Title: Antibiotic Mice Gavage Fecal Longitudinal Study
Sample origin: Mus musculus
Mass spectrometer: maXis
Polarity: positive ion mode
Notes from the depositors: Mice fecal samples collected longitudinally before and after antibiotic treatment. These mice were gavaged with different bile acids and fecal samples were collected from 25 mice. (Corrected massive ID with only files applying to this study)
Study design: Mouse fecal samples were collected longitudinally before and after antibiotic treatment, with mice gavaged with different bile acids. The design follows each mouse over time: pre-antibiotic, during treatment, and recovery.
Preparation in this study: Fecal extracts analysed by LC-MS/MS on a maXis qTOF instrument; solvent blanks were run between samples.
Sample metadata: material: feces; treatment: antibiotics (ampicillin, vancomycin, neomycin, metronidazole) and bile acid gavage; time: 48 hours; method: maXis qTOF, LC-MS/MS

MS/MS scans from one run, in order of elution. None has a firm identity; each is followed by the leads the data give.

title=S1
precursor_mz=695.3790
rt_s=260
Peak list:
120.0799:47 = C8H10N+
126.0229:49 = C2H8NO3S+
177.1304:72 = C9H21OS+
208.0626:113 = C13H8N2O+•
227.1423:60 = C16H19O+
337.2527:179
338.2504:90 = C20H36NOS+
438.2955:73
462.1868:46
462.2113:70
462.2648:999
463.2694:215
480.2780:169 = C22H42NO10+
498.2913:95 = C22H44NO11+
Ion C32H59N2O12S+, likely [M+NH4]+ of C32H55NO12S; structure open. A better scan would help confirm this.
Possible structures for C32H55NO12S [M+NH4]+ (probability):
  CC(CCC(=O)NCCS(=O)(=O)O)C1CCC2C3C(O)CC4CC(OC5OC(CO)C(O)C(O)C5O)CCC4(C)C3CC(O)C12C 25%
  something else 75%

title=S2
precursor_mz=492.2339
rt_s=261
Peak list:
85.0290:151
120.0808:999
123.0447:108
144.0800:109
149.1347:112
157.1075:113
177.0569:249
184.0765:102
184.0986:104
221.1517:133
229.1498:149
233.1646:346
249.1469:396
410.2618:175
By mass alone: 144.0800 C10H10N+, 123.0447 C7H7O2+, 120.0808 C8H10N+, 85.0290 C4H5O2+. Possible markers: 120.0808 (phenylalanine immonium).

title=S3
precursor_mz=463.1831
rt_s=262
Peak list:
86.0976:82
105.0691:101 = C8H9+
110.0684:91
120.0802:220 = C8H10N+
126.0234:128
145.0275:71 = C9H5O2+
172.1342:236
177.0552:409 = C10H9O3+ feruloyl acylium
203.0954:77
263.1351:83
295.2440:88
448.1216:75
448.1638:132
463.1821:999 = C24H28N2NaO6+ precursor
[M+Na]+ of C24H28N2O6, probably Diferuloyl putrescine, COc1cc(C=CC(=O)NCCCCNC(=O)C=Cc2ccc(O)c(OC)c2)ccc1O. Likely class: Cinnamic acids and derivatives. Another ion of the same compound would help confirm this.

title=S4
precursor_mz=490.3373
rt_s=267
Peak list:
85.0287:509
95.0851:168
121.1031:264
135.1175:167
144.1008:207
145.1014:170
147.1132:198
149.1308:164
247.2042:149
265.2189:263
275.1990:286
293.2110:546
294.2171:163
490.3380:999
By mass alone: 147.1132 C6H15N2O2+, 145.1014 C11H13+, 135.1175 C10H15+, 95.0851 C7H11+, 85.0287 C4H5O2+.

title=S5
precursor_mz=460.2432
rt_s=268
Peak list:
84.0421:50
86.0963:31
102.0547:128 = C4H8NO2+
103.0573:57
105.0719:34
116.0707:209 = C5H10NO2+
120.0804:999 = C8H10N+
121.0836:53
130.0489:71 = C5H8NO3+
170.1173:271 = C9H16NO2+
171.1214:45
177.0500:37
214.0837:35
227.0958:42
Ion formula probably C24H34N3O6+. Likely class: Carboxylic acids and derivatives. A better scan would help confirm this.

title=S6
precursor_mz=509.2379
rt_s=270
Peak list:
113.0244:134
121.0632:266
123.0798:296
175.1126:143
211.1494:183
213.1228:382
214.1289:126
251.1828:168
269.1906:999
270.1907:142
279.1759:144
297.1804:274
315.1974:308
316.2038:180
Ion formula probably C26H37O10+. A better scan would help confirm this.

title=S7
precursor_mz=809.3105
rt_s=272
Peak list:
175.0372:108
177.0550:999 = C10H9O3+
178.0556:76
207.0654:767 = C11H11O4+
208.0666:95
265.1523:524
266.1529:87
351.0973:77 = C19H15N2O5+
369.1129:71
441.2029:385 = C24H29N2O6+
462.2658:170
464.2723:68
633.2701:82 = C36H41O10+
809.3042:110 = C41H49N2O15+ precursor
Ion formula probably C41H49N2O15+.

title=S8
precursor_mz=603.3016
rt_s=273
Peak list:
110.0722:59
116.0709:147 = C5H10NO2+
120.0813:130 = C8H10N+
182.0813:67 = C9H12NO3+
200.0942:286 = C12H12N2O+•
227.1035:244 = C10H15N2O4+
228.0863:190 = C10H14NO5+
263.1398:274 = C14H19N2O3+
269.1496:126 = C13H21N2O4+
295.1661:117 = C15H23N2O4+
313.1751:999 = C15H25N2O5+
314.1550:96
314.1827:148 = C15H26N2O5+•
341.1707:371 = C16H25N2O6+
Ion formula probably C30H43N4O9+.

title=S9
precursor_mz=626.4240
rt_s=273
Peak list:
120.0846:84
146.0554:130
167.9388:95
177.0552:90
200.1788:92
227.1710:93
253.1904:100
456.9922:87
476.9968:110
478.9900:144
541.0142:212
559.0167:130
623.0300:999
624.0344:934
Not annotated.

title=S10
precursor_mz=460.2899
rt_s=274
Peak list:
84.0446:569 = C4H6NO+
102.0551:279 = C4H8NO2+
120.0793:138
126.0220:171
130.0498:999 = C5H8NO3+
131.0542:164
131.0857:235 = C10H11+
148.0608:965 = C5H10NO4+
159.1213:131
208.0618:188
209.1320:170 = C16H17+
211.1456:215
227.1418:231
277.2158:162 = C18H29O2+
Ion formula probably C23H42NO8+.

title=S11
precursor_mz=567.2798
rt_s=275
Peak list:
136.0782:112
175.1168:136
177.0569:143 = C13H7N+•
189.0917:82 = C12H13O2+
192.0625:265
197.1100:330
233.1323:89 = C18H17+
259.1078:283 = C14H15N2O3+
260.1139:101
261.1234:999 = C14H17N2O3+
262.1254:212
277.1456:81 = C17H17N4+
310.1893:131 = C16H26N2O4+•
451.2662:101
Ion formula probably C30H39N4O7+. Another ion of the same compound would help confirm this.

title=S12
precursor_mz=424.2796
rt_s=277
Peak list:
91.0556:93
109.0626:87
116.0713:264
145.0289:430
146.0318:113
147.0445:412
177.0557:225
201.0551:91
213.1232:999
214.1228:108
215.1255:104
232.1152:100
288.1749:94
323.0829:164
Not annotated.

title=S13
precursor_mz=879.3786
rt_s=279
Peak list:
177.0546:999 = C10H9O3+
178.0587:104
248.1281:46 = C14H18NO3+
265.1532:66
323.0912:182
411.1899:141 = C23H27N2O5+
437.1762:49
439.1866:426 = C24H27N2O6+
440.1900:114
587.2390:97 = C33H35N2O8+
615.2343:432 = C34H35N2O9+
616.2369:176
703.3403:43
879.3812:51 = C48H55N4O12+ precursor
Ion C48H55N4O12+, likely [M+H]+ of C48H54N4O12; structure open.

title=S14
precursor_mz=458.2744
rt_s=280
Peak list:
84.0449:281 = C4H6NO+
86.0966:482 = C5H12N+
93.0708:351 = C7H9+
107.0849:260 = C8H11+
130.0499:585 = C5H8NO3+
132.1018:999 = C6H14NO2+
133.1020:317 = C10H13+
135.1169:556 = C10H15+
148.0613:232 = C5H10NO4+
149.1324:493 = C11H17+
159.1138:219
177.1281:374 = C12H17O+
308.2206:207 = C18H30NO3+
389.2520:319 = C20H37O7+
Ion formula C23H40NO8+; adduct and structure open. A better scan would help confirm this.

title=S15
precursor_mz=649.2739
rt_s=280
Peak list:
167.0712:347 = C9H11O3+
177.0529:218
201.0540:672 = C12H9O3+
202.0557:99
213.0520:247
214.0565:70
231.0642:164 = C13H11O4+
303.0674:165
335.0900:999 = C20H15O5+
336.0926:213
355.1182:257 = C20H19O6+
367.1186:938 = C21H19O6+
368.1220:347
385.1203:82
Ion C35H41N2O10+, likely [M+H]+ of C35H40N2O10; structure open.
Possible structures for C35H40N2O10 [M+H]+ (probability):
  COc1cc(C=CC(=O)NCCCCNC(=O)C=Cc2cc(OC)c3c(c2)C(CO)C(c2cc(OC)c(O)c(OC)c2)O3)ccc1O (in silico) 10%
  something else 90%

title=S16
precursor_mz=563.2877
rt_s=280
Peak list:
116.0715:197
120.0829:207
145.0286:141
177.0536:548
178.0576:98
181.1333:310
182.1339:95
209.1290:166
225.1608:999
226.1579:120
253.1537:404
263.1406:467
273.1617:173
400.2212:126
No annotation.

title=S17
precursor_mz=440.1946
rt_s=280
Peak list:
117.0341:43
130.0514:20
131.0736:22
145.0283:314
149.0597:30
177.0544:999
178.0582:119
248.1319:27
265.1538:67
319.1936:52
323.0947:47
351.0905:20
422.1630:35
Reads as metal adduct ion.

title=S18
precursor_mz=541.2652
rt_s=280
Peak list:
116.0699:122 = C5H10NO2+
120.0788:106
166.0513:151
205.1319:119
233.1292:999 = C13H17N2O2+
234.1319:91
239.1208:155
250.0847:85
251.1672:93
260.1406:165 = C16H20O3+•
261.1274:208 = C19H17O+
267.1140:375
279.1307:131 = C9H19N4O6+
505.2453:174 = C28H33N4O5+
Ion formula probably C28H37N4O7+.

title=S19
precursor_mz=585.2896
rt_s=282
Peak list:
120.0822:105
147.0444:458 = C9H7O2+
204.1021:999 = C12H14NO2+
205.1013:149 = C16H13+
218.1195:77
274.1922:88 = C16H24N3O+
275.1758:174 = C16H23N2O2+
292.1988:306
293.2061:87 = C13H29N2O5+
295.1652:141 = C15H23N2O4+
420.2307:189
421.2314:68
438.2381:647 = C25H32N3O4+
439.2412:241
Ion formula probably C30H41N4O8+. A better scan would help confirm this.

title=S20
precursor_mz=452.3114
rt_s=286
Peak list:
95.0586:92
110.0713:999 = C5H8N3+
112.0842:90
138.0595:117
147.1189:105
148.0795:81
151.0712:74 = C4H11N2O4+
156.0771:360 = C6H10N3O2+
174.0967:80
177.0605:71
239.1655:78
406.3042:209
407.3035:73
452.3128:461 = C24H42N3O5+ precursor
Ion formula probably C24H42N3O5+.
Possible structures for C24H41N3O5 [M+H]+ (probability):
  O=C(O)CCCCCCCCCCCCCCCCC(=O)NC(Cc1cnc[nH]1)C(=O)O (in silico) 12%
  something else 88%

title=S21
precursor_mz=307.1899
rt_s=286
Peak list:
95.0882:110
105.0697:56 = C8H9+
106.0318:31
121.0725:34
123.0793:108
135.0822:45
141.0397:34
151.0745:999 = C9H11O2+
152.0778:177
156.0708:31
177.0887:57
191.1057:109 = C12H15O2+
192.1023:42
199.0736:43
Ion C18H27O4+, likely [M+H]+ of C18H26O4; structure open. A better scan would help confirm this.
Possible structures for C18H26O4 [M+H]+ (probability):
  5'-Carboxy-gamma-chromanol, Cc1c(O)cc2c(c1C)OC(C)(CCCC(C)C(=O)O)CC2 29%
  something else 71%

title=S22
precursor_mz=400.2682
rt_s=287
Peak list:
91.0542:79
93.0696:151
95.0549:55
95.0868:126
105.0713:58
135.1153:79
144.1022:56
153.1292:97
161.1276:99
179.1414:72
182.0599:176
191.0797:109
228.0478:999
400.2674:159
Ion formula probably C21H38NO6+. Much of the strong signal is not assigned to this ion.

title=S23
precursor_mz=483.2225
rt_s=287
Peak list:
123.0816:47
141.0192:45
151.0746:999 = C9H11O2+
152.0793:92
175.0750:109 = C11H11O2+
177.0900:74 = C11H13O2+
189.0894:34
191.1073:283 = C12H15O2+
203.1071:42 = C13H15O2+
216.0770:39
217.0858:72 = C13H13O3+
247.0943:46
271.1645:42
289.1801:129 = C18H25O3+
Ion C24H35O10+, likely [M+H]+ of C24H34O10; structure open.

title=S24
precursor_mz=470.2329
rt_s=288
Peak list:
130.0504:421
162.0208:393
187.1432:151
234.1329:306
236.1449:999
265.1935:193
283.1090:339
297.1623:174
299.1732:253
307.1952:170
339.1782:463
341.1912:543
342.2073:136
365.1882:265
Precursor loses C5H7NO3 to 341.1912. By mass alone: 130.0504 C5H8NO3+.

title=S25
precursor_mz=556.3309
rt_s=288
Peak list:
116.0701:312 = C5H10NO2+
120.0813:446 = C8H10N+
126.0254:196
162.0558:999 = C9H8NO2+
175.1465:199
197.0817:223 = C10H13O4+
231.1133:916
253.1955:380 = C19H25+
265.1521:291
275.1407:228
331.0806:203
377.2840:230 = C27H37O+
395.2941:200 = C27H39O2+
504.3056:197
Ion C29H50NO7S+, likely [M+H]+ of C29H49NO7S; structure open. Likely class: Steroids and steroid derivatives. A better scan would help confirm this.

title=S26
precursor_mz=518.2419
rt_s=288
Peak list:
85.0288:180 = C4H5O2+
116.0707:81 = C5H10NO2+
123.0432:468 = C7H7O2+
126.0250:130
144.1027:103 = C7H14NO2+
177.0551:82 = C10H9O3+
184.0714:81
249.1855:121 = C16H25O2+
277.1805:769 = C17H25O3+
278.1833:105
379.2145:186 = C18H35O6S+
438.2865:999 = C24H40NO6+
439.2908:280
462.2648:91
Ion C24H40NO9S+, likely [M+H]+ of C24H39NO9S; structure open.
Possible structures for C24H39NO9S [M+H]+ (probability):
  C[N+](C)(C)CC(CC(=O)[O-])OC(=O)CCCCCCCCCCc1cc(O)cc(OS(=O)(=O)O)c1 (in silico) 22%
  something else 78%

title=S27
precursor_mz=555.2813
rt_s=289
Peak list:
116.0708:204 = C5H10NO2+
120.0807:359 = C8H10N+
159.0914:67 = C10H11N2+
162.0547:999 = C9H8NO2+
163.0576:91
177.0547:56 = C10H9O3+
180.0660:104 = C9H10NO3+
231.1119:961 = C13H15N2O2+
232.1146:200
247.1426:117
248.1469:70
253.1954:68 = C19H25+
275.1397:125 = C15H19N2O3+
377.2854:71 = C27H37O+
Ion C29H39N4O7+, likely [M+H]+ of C29H38N4O7; structure open.
Possible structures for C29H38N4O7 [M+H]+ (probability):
  CC(C)CC(N)C(=O)NC(C(=O)NC(Cc1ccccc1)C(=O)N1CCCC1C(=O)O)C(O)c1ccc(O)cc1 (in silico) 14%
  CC(C)CC(NC(=O)C(N)C(O)c1ccc(O)cc1)C(=O)NC(Cc1ccccc1)C(=O)N1CCCC1C(=O)O (in silico) 3%
  something else 83%

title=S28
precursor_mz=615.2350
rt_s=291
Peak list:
145.0281:288 = C9H5O2+
147.0438:36
165.0922:71
177.0547:999 = C10H9O3+
178.0571:110
201.0573:46
247.1129:33
256.0593:51 = C14H10NO4+
323.0938:35
341.1823:34
359.1920:39
422.1581:59 = C24H24NO6+
439.1861:185 = C24H27N2O6+
440.1918:83
Ion formula probably C34H35N2O9+.

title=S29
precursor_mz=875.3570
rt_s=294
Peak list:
177.0537:999 = C10H9O3+
178.0597:201
217.0895:58
263.1397:59 = C14H19N2O3+
291.1341:712 = C15H19N2O4+
292.1367:129
351.0794:63
417.1506:100 = C17H25N2O10+
418.1531:73
439.1861:89 = C24H27N2O6+
565.1937:109
593.2063:143 = C35H31NO8+•
681.3045:141
857.3559:88
Ion formula probably C46H55N2O15+.
